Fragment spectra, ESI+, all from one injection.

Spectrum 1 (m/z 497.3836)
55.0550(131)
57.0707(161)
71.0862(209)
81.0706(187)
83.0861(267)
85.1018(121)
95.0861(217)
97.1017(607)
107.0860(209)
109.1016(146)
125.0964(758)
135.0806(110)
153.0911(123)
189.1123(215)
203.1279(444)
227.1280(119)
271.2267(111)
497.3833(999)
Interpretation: Best ion formula, uncertain: C29H53O6+. Eluted at 11.3 min.
Assigned peaks: 497.3833 = C29H53O6+ precursor | 271.2267 = C16H31O3+ | 227.1280 = C12H19O4+ | 203.1279 = C10H19O4+ | 189.1123 = C9H17O4+ | 153.0911 = C9H13O2+ | 135.0806 = C9H11O+ | 125.0964 = C8H13O+ | 109.1016 = C8H13+ | 107.0860 = C8H11+ | 97.1017 = C7H13+ | 95.0861 = C7H11+ | 85.1018 = C6H13+ | 83.0861 = C6H11+ | 81.0706 = C6H9+ | 71.0862 = C5H11+ | 57.0707 = C4H9+ | 55.0550 = C4H7+

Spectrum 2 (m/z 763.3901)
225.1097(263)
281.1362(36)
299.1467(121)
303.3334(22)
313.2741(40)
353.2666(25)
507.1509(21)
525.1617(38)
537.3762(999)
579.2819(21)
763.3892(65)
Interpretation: Tentatively the lipid SQDG 26:1;O2 (C35H64O14S, [M+Na]+). Eluted at 11.3 min.
Assigned peaks: 763.3892 = C35H64NaO14S+ precursor | 313.2741 = C19H37O3+ | 225.1097 = C10H18NaO4+

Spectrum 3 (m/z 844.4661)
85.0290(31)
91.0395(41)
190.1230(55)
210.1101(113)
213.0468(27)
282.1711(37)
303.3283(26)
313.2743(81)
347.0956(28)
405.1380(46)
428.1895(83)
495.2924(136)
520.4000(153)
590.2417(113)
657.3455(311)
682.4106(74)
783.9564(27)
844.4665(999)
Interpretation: Fragments with one fitting formula: 91.0395 C3H7O3+, 85.0290 C4H5O2+. Formula: undetermined. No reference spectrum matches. Eluted at 11.3 min.

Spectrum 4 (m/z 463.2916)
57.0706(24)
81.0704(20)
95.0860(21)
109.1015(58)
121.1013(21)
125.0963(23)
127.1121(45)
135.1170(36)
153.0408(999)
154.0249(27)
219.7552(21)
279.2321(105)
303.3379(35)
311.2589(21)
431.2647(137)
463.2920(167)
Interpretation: Best ion formula, uncertain: C24H39N4O5+. Eluted at 11.4 min.
Assigned peaks: 463.2920 = C24H39N4O5+ precursor | 279.2321 = C18H31O2+ (C6H8N4O3 lost) | 153.0408 = C5H5N4O2+ | 127.1121 = C8H15O+ | 109.1015 = C8H13+

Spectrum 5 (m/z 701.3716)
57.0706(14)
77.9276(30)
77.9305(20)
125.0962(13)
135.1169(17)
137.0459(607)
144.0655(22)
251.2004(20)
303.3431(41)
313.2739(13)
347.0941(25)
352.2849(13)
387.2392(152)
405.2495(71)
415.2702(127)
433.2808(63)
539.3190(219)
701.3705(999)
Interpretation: Neutral losses: C6H10O5 to 539.3190. Fragments with one fitting formula: 137.0459 C5H5N4O+. Formula: undetermined. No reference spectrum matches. Eluted at 11.4 min.

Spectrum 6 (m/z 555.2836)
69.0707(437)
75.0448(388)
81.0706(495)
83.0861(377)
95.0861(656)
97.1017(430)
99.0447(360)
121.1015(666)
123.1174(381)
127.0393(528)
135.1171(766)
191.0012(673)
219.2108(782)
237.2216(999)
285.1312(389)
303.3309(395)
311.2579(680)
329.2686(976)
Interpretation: Tentatively the lipid SQMG 16:1 (C25H46O11S, [M+H]+). Eluted at 11.4 min.
Assigned peaks: 329.2686 = C19H37O4+ | 311.2579 = C19H35O3+ | 285.1312 = C18H21OS+ | 237.2216 = C16H29O+ | 219.2108 = C16H27+ | 191.0012 = C6H7O5S+ | 135.1171 = C10H15+ | 127.0393 = C6H7O3+ | 123.1174 = C9H15+ | 121.1015 = C9H13+ | 99.0447 = C5H7O2+ | 97.1017 = C7H13+ | 95.0861 = C7H11+ | 83.0861 = C6H11+ | 81.0706 = C6H9+ | 75.0448 = C3H7O2+ | 69.0707 = C5H9+

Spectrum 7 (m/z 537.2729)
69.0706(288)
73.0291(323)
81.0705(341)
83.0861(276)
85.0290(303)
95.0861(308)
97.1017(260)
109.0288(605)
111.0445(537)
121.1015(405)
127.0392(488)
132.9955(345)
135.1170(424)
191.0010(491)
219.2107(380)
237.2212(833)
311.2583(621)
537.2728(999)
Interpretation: Fragments with one fitting formula: 135.1170 C10H15+, 127.0392 C6H7O3+, 121.1015 C9H13+, 111.0445 C6H7O2+, 109.0288 C6H5O2+, 97.1017 C7H13+, 95.0861 C7H11+, 85.0290 C4H5O2+, 83.0861 C6H11+, 81.0705 C6H9+, 73.0291 C3H5O2+, 69.0706 C5H9+. Formula candidates: C25H45O10S+, score 0.18. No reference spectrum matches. Eluted at 11.4 min.

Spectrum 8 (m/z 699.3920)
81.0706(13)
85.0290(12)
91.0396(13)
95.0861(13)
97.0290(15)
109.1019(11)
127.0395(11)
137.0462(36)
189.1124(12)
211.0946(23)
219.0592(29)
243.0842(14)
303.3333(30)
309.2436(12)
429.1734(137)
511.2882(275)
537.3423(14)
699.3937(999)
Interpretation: Fragments with one fitting formula: 137.0462 C5H5N4O+, 97.0290 C5H5O2+. Formula: undetermined. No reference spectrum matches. Eluted at 11.4 min.

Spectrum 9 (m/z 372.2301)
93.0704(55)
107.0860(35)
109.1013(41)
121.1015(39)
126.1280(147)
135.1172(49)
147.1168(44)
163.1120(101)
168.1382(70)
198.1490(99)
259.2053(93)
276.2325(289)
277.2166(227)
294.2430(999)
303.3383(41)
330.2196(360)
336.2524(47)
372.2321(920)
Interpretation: Neutral losses: C2H2O to 330.2196. Fragments with one fitting formula: 163.1120 C11H15O+, 126.1280 C8H16N+, 93.0704 C7H9+. Formula candidates: C19H35NO4P+, score 0.16. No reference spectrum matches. Eluted at 11.4 min.

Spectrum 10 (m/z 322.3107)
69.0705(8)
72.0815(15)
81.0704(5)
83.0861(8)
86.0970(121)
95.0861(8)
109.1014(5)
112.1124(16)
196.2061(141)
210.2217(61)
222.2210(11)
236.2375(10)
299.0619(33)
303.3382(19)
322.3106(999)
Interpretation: Best ion formula, uncertain: C21H40NO+. Eluted at 11.5 min.
Assigned peaks: 322.3106 = C21H40NO+ precursor | 236.2375 = C16H30N+ (C5H10O lost) | 210.2217 = C14H28N+ (C7H12O lost) | 196.2061 = C13H26N+ (C8H14O lost) | 112.1124 = C7H14N+ | 95.0861 = C7H11+ | 86.0970 = C5H12N+ | 83.0861 = C6H11+ | 72.0815 = C4H10N+ | 69.0705 = C5H9+

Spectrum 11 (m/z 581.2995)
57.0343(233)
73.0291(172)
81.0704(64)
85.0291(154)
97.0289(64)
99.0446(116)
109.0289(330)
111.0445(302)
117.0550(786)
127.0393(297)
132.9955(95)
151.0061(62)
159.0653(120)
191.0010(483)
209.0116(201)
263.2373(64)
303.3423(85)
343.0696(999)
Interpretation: Formula candidates: C27H49O11S+, score 0.80. Top candidate: [M+H]+ of C27H48O11S. Assuming C27H49O11S+: peaks explained: 343.0696 C11H19O10S+, 263.2373 C18H31O+, 209.0116 C6H9O6S+, 191.0010 C6H7O5S+, 159.0653 C7H11O4+, 151.0061 C4H7O4S+, 132.9955 C4H5O3S+, 127.0393 C6H7O3+, 117.0550 C5H9O3+, 111.0445 C6H7O2+, 109.0289 C6H5O2+, 99.0446 C5H7O2+, 97.0289 C5H5O2+, 85.0291 C4H5O2+, 81.0704 C6H9+, 73.0291 C3H5O2+, 57.0343 C3H5O+. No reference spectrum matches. Eluted at 11.5 min.

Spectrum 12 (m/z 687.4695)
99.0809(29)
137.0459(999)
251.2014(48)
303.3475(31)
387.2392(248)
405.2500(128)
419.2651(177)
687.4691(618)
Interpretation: Fragments with one fitting formula: 137.0459 C5H5N4O+. Formula candidates: C38H63N4O7+, score 0.10. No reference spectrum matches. Eluted at 11.5 min.

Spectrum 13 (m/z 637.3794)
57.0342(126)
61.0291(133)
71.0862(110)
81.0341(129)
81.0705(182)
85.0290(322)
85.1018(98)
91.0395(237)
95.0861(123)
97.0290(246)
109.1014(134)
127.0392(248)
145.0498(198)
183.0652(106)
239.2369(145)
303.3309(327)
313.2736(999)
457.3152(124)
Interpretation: Best ion formula, uncertain: C31H57O13+. Eluted at 11.5 min.
Assigned peaks: 313.2736 = C19H37O3+ | 239.2369 = C16H31O+ | 183.0652 = C9H11O4+ | 145.0498 = C6H9O4+ | 127.0392 = C6H7O3+ | 109.1014 = C8H13+ | 97.0290 = C5H5O2+ | 95.0861 = C7H11+ | 91.0395 = C3H7O3+ | 85.1018 = C6H13+ | 85.0290 = C4H5O2+ | 81.0705 = C6H9+ | 81.0341 = C5H5O+ | 71.0862 = C5H11+ | 61.0291 = C2H5O2+ | 57.0342 = C3H5O+

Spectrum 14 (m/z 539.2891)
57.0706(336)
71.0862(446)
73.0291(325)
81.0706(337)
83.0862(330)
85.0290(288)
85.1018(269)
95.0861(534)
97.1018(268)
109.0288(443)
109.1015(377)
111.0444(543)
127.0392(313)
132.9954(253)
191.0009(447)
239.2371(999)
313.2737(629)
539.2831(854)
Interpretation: Fragments with one fitting formula: 127.0392 C6H7O3+, 111.0444 C6H7O2+, 109.1015 C8H13+, 109.0288 C6H5O2+, 97.1018 C7H13+, 95.0861 C7H11+, 85.1018 C6H13+, 85.0290 C4H5O2+, 83.0862 C6H11+, 81.0706 C6H9+, 73.0291 C3H5O2+, 71.0862 C5H11+, 57.0706 C4H9+. Formula candidates: C25H47O10S+, score 0.09. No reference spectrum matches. Eluted at 11.5 min.

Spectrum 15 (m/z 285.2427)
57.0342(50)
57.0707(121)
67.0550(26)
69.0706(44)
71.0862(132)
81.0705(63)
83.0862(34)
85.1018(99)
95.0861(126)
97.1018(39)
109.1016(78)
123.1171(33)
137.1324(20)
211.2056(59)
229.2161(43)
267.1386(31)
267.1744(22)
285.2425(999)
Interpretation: Likely formula C17H34O4 ([M+H-H2O]+, ion C17H33O3+). Eluted at 11.6 min.
Assigned peaks: 285.2425 = C17H33O3+ precursor | 229.2161 = C14H29O2+ (C3H4O lost) | 211.2056 = C14H27O+ (C3H6O2 lost) | 137.1324 = C10H17+ (C7H16O3 lost) | 123.1171 = C9H15+ (C8H18O3 lost) | 109.1016 = C8H13+ (C9H20O3 lost) | 97.1018 = C7H13+ (C10H20O3 lost) | 95.0861 = C7H11+ (C10H22O3 lost) | 85.1018 = C6H13+ | 83.0862 = C6H11+ | 81.0705 = C6H9+ | 71.0862 = C5H11+ | 69.0706 = C5H9+ | 67.0550 = C5H7+ | 57.0707 = C4H9+ | 57.0342 = C3H5O+

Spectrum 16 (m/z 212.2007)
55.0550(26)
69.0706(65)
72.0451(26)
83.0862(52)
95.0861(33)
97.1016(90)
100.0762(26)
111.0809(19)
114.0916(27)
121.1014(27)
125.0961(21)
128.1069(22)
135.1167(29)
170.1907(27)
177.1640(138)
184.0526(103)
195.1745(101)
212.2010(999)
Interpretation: Tentatively the lipid FA 13:1 amide (C13H25NO, [M+H]+). Eluted at 11.6 min.
Assigned peaks: 212.2010 = C13H26NO+ precursor | 195.1745 = C13H23O+ (NH3 lost) | 177.1640 = C13H21+ (H2O + NH3 lost) | 170.1907 = C11H24N+ (C2H2O lost) | 135.1167 = C10H15+ (C3H11NO lost) | 128.1069 = C7H14NO+ (C6H12 lost) | 125.0961 = C8H13O+ (C5H13N lost) | 114.0916 = C6H12NO+ (C7H14 lost) | 111.0809 = C7H11O+ (C6H15N lost) | 100.0762 = C5H10NO+ (C8H16 lost) | 97.1016 = C7H13+ (C6H13NO lost) | 95.0861 = C7H11+ (C6H15NO lost) | 83.0862 = C6H11+ (C7H15NO lost) | 72.0451 = C3H6NO+ (C10H20 lost) | 69.0706 = C5H9+ (C8H17NO lost) | 55.0550 = C4H7+ (C9H19NO lost)

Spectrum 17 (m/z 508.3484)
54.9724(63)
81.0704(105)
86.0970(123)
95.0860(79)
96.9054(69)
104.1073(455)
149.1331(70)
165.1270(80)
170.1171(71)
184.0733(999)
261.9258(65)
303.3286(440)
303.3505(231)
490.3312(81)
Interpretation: Fragments with one fitting formula: 149.1331 C11H17+, 104.1073 C5H14NO+, 95.0860 C7H11+, 86.0970 C5H12N+, 81.0704 C6H9+. Commonly read as 104.1073 (choline), though other structures fit. Formula: undetermined. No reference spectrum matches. Eluted at 11.6 min.

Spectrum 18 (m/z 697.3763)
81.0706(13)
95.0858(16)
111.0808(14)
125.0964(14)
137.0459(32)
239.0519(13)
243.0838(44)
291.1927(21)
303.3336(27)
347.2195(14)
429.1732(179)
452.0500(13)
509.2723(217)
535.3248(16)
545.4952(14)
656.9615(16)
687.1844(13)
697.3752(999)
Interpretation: Likely formula C34H58O13 ([M+Na]+, ion C34H58NaO13+). Eluted at 11.6 min.
Assigned peaks: 697.3752 = C34H58NaO13+ precursor | 535.3248 = C28H48NaO8+ (C6H10O5 lost) | 509.2723 = C25H42NaO9+ (C9H16O4 lost) | 429.1732 = C18H30NaO10+ | 347.2195 = C19H32NaO4+ | 243.0838 = C9H16NaO6+ | 125.0964 = C8H13O+ | 111.0808 = C7H11O+ | 95.0858 = C7H11+ | 81.0706 = C6H9+

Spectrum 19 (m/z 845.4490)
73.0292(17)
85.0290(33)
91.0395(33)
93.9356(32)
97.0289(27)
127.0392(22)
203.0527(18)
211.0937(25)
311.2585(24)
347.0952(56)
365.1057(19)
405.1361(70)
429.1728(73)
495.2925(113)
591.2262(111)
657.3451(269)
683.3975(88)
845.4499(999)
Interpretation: Best ion formula, uncertain: C40H70NaO17+. Another ion of the same compound would help confirm this. Eluted at 11.7 min.

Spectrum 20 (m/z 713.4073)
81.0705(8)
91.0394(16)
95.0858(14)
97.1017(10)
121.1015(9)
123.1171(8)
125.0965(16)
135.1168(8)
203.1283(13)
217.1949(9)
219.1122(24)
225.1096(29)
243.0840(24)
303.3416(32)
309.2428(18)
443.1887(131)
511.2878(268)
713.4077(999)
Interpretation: Likely formula C35H62O13 ([M+Na]+, ion C35H62NaO13+). Eluted at 11.7 min.
Assigned peaks: 713.4077 = C35H62NaO13+ precursor | 511.2878 = C25H44NaO9+ | 443.1887 = C19H32NaO10+ | 309.2428 = C19H33O3+ | 243.0840 = C9H16NaO6+ | 225.1096 = C10H18NaO4+ | 203.1283 = C10H19O4+ | 125.0965 = C8H13O+ | 95.0858 = C7H11+ | 91.0394 = C3H7O3+

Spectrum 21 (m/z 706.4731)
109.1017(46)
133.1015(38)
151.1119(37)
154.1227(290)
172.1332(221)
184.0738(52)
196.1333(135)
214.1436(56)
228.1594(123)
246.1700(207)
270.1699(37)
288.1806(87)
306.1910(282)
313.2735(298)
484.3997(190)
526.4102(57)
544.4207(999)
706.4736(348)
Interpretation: Likely formula C36H67NO12 ([M+H]+, ion C36H68NO12+). Eluted at 11.7 min.
Assigned peaks: 706.4736 = C36H68NO12+ precursor | 544.4207 = C30H58NO7+ (C6H10O5 lost) | 526.4102 = C30H56NO6+ (C6H12O6 lost) | 484.3997 = C28H54NO5+ | 306.1910 = C14H28NO6+ | 288.1806 = C14H26NO5+ | 246.1700 = C12H24NO4+ | 228.1594 = C12H22NO3+ | 214.1436 = C11H20NO3+ | 196.1333 = C11H18NO2+ | 172.1332 = C9H18NO2+ | 154.1227 = C9H16NO+ | 109.1017 = C8H13+

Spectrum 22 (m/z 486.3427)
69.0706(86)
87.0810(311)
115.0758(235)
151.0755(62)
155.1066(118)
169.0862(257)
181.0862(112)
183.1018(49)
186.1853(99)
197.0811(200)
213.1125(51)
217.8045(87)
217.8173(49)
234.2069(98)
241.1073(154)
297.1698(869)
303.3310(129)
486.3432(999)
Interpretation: Best ion formula, uncertain: C26H48NO7+. Eluted at 11.7 min.
Assigned peaks: 486.3432 = C26H48NO7+ precursor | 297.1698 = C16H25O5+ (C10H23NO2 lost) | 241.1073 = C12H17O5+ | 234.2069 = C12H28NO3+ | 213.1125 = C11H17O4+ | 197.0811 = C10H13O4+ | 186.1853 = C11H24NO+ | 183.1018 = C10H15O3+ | 181.0862 = C10H13O3+ | 169.0862 = C9H13O3+ | 155.1066 = C9H15O2+ | 151.0755 = C9H11O2+ | 115.0758 = C6H11O2+ | 87.0810 = C5H11O+ | 69.0706 = C5H9+

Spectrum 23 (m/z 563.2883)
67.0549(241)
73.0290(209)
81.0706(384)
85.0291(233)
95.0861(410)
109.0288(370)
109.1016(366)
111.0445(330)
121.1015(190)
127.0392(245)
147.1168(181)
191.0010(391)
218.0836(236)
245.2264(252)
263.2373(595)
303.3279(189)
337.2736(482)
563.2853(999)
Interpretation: Formula candidates: C27H47O10S+, score 0.79. Top candidate: [M+H]+ of C27H46O10S. Assuming C27H47O10S+: fragments: 337.2736 C21H37O3+, 263.2373 C18H31O+, 245.2264 C18H29+, 191.0010 C6H7O5S+, 147.1168 C11H15+, 127.0392 C6H7O3+, 121.1015 C9H13+, 111.0445 C6H7O2+, 109.1016 C8H13+, 109.0288 C6H5O2+, 95.0861 C7H11+, 85.0291 C4H5O2+, 81.0706 C6H9+, 73.0290 C3H5O2+, 67.0549 C5H7+. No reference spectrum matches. Eluted at 11.7 min.

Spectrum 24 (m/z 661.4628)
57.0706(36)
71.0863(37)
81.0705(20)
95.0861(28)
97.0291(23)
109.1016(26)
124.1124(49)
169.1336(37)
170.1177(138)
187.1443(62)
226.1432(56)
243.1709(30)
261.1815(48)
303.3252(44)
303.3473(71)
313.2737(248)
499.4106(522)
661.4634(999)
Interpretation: Neutral losses: C6H10O5 to 499.4106. Fragments with one fitting formula: 124.1124 C8H14N+, 109.1016 C8H13+, 95.0861 C7H11+, 71.0863 C5H11+, 57.0706 C4H9+. Formula: undetermined. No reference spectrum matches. Eluted at 11.8 min.

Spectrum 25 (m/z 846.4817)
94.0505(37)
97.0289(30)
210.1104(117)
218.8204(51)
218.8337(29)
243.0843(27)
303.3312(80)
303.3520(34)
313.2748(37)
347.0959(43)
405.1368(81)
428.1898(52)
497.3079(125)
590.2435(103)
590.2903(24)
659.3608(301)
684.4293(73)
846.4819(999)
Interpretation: Neutral losses: C6H10O5 to 684.4293. Fragments with one fitting formula: 97.0289 C5H5O2+. Formula: undetermined. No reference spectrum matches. Eluted at 11.8 min.

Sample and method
Listed for the study as a whole: Synechococcus, environmental samples
Acquired on: Orbitrap QExactive HF
Preparation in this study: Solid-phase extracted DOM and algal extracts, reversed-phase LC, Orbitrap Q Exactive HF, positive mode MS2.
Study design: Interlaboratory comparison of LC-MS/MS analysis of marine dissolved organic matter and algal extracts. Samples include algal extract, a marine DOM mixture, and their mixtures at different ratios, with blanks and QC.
Material: algal extract
Project: DOM Interlab-LCMS 2021 - lab15
Repository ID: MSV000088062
